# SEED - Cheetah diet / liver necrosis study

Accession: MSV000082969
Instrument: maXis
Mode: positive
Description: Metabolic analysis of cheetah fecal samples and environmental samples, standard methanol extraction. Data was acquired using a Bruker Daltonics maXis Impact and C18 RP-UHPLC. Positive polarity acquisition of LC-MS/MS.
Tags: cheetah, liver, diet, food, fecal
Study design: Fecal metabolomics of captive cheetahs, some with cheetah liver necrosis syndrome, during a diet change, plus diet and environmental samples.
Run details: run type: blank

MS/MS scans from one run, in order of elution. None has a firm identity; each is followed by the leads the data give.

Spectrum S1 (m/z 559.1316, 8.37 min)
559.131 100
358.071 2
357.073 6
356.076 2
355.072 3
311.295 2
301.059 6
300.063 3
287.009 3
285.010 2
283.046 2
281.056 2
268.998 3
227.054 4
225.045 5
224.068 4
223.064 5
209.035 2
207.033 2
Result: Likely siloxane background ion. A better scan would help confirm this.

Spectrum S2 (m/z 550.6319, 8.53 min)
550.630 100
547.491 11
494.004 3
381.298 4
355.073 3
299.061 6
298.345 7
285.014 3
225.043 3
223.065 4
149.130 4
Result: Likely siloxane background ion.

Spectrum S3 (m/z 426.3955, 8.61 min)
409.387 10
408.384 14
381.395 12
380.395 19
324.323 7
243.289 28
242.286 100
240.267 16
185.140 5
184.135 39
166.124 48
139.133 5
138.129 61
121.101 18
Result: Precursor loses H2O to 408.384. No confident formula. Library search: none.

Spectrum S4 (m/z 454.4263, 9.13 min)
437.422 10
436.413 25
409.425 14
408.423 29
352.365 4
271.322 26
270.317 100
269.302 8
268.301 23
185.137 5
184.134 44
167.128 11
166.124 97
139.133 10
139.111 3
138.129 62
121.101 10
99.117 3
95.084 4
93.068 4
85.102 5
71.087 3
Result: Ion formula C28H56NO3+; adduct and structure open. A better scan would help confirm this.

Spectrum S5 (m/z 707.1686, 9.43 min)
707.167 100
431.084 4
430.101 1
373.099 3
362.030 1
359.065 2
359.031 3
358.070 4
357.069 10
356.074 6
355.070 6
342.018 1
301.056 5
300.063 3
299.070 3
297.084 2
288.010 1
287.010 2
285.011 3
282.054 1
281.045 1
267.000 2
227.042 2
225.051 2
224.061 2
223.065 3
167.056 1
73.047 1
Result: Likely siloxane background ion. A better scan would help confirm this.

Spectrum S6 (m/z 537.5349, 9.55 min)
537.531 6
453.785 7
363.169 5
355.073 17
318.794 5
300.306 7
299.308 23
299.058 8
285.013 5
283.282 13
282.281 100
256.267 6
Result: Tentatively N-[2-(hexadecanoylamino)ethyl]hexadecanamide, CCCCCCCCCCCCCCCC(=O)NCCNC(=O)CCCCCCCCCCCCCCC or a related isomer (C34H68N2O2, [M+H]+). Likely class: Fatty Acyls.
Chance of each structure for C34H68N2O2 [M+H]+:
- N-[2-(hexadecanoylamino)ethyl]hexadecanamide, CCCCCCCCCCCCCCCC(=O)NCCNC(=O)CCCCCCCCCCCCCCC 0.70
- other 0.30
Peaks:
- 282.281: C18H36NO+
- 537.531: C34H69N2O2+ (precursor)

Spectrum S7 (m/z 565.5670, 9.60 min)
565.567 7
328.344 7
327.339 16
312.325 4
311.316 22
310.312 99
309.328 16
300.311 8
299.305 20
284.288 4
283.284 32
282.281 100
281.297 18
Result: Likely N-[2-(hexadecanoylamino)ethyl]octadecanamide, CCCCCCCCCCCCCCCCCC(=O)NCCNC(=O)CCCCCCCCCCCCCCC or a close isomer (C36H72N2O2, [M+H]+). Likely class: Fatty Acyls.
Chance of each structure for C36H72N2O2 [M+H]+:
- N-[2-(hexadecanoylamino)ethyl]octadecanamide, CCCCCCCCCCCCCCCCCC(=O)NCCNC(=O)CCCCCCCCCCCCCCC 0.73
- other 0.27
Peaks:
- 281.297: C18H37N2+
- 282.281: C18H36NO+
- 299.305: C18H39N2O+
- 309.328: C20H41N2+
- 310.312: C20H40NO+
- 565.567: C36H73N2O2+ (precursor)

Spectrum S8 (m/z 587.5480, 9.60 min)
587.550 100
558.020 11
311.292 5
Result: Ion formula C36H72N2NaO2+; adduct and structure open. This ion alone may not settle the call.
